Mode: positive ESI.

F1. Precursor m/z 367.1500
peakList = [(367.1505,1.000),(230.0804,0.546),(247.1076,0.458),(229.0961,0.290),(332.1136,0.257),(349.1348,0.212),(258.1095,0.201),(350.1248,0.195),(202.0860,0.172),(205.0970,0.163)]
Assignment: Likely 1-beta-D-Glucopyranosyl-L-tryptophan, NC(Cc1cn(C2OC(CO)C(O)C(O)C2O)c2ccccc12)C(=O)O or a close isomer (C17H22N2O7, [M+H]+). tR 38 s.
Possible structures for C17H22N2O7 [M+H]+ (probability): Tryptophan 2-C-mannoside, NC(Cc1c(C2OC(CO)C(O)C(O)C2O)[nH]c2ccccc12)C(=O)O 30%; O=C(O)C1Cc2c([nH]c3ccccc23)C(C(O)C(O)C(O)C(O)CO)N1 12%; 1-beta-D-Glucopyranosyl-L-tryptophan, NC(Cc1cn(C2OC(CO)C(O)C(O)C2O)c2ccccc12)C(=O)O 10%; not listed 48%
Peak assignments: 202.0860: C12H12NO2+; 205.0970: C11H13N2O2+; 229.0961: C13H13N2O2+; 230.0804: C13H12NO3+; 247.1076: C13H15N2O3+; 258.1095: C15H16NO3+; 332.1136: C17H18NO6+ loss of H2O + NH3; 349.1348: C17H21N2O6+ loss of H2O; 350.1248: C17H20NO7+ loss of NH3; 367.1505: C17H23N2O7+ precursor

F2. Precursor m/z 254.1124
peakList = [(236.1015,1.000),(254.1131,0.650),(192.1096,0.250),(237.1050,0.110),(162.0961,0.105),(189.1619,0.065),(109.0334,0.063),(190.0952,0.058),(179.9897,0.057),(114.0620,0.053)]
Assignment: Likely formula C11H15N3O4 ([M+H]+, ion C11H16N3O4+). This scan alone may not settle the call. tR 42 s.
Peak assignments: 190.0952: C10H12N3O+ loss of CH2O2 + H2O; 236.1015: C11H14N3O3+ loss of H2O; 254.1131: C11H16N3O4+ precursor

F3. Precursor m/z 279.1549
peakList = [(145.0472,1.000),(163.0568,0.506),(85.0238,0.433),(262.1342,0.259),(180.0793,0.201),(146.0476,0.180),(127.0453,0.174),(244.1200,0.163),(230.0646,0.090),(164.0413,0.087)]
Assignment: Best ion formula, uncertain: C11H23N2O6+. tR 36 s.

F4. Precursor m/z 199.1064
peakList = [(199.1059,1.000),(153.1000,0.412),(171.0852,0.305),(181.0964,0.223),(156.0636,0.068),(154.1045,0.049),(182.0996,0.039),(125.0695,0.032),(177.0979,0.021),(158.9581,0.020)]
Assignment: Best ion formula, uncertain: C9H15N2O3+. tR 35 s.
Peak assignments: 125.0695: C6H9N2O+ loss of C3H6O2; 153.1000: C8H13N2O+ loss of CH2O2; 156.0636: C7H10NO3+ loss of C2H5N; 181.0964: C9H13N2O2+ loss of H2O; 199.1059: C9H15N2O3+ precursor

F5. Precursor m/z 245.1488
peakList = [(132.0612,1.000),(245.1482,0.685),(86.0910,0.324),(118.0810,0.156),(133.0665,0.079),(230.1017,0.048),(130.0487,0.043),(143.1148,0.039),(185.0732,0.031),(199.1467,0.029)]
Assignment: Best ion formula, uncertain: C11H21N2O4+. Much of the strong signal is not assigned to this ion. tR 35 s.

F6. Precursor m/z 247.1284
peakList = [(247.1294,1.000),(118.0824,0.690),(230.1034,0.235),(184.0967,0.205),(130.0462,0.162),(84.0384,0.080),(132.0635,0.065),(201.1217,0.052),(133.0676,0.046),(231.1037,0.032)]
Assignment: Likely formula C10H18N2O5 ([M+H]+, ion C10H19N2O5+). tR 36 s.

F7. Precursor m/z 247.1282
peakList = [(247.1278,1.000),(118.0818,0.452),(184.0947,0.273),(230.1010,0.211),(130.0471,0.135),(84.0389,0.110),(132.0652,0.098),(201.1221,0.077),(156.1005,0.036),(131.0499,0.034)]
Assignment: Likely formula C10H18N2O5 ([M+H]+, ion C10H19N2O5+). tR 37 s.

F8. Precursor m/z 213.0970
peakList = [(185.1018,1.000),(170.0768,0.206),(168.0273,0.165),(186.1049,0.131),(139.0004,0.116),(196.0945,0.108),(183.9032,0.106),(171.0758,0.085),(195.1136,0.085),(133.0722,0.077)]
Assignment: [M+H]+ of C8H12N4O3; best candidate, uncertain: CN(C=O)c1c(N)n(C)c(=O)n(C)c1=O. This scan alone may not settle the call. tR 43 s.
Possible structures for C8H12N4O3 [M+H]+ (probability): CN(C=O)c1c(N)n(C)c(=O)n(C)c1=O 67%; not listed 33%
Peak assignments: 171.0758: C7H11N2O3+ loss of CH2N2; 185.1018: C7H13N4O2+ loss of CO

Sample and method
Organism: Homo sapiens
Instrument: maXis
This injection: material: urine; clinical group: healthy
Project: DrugMetabolism
Repository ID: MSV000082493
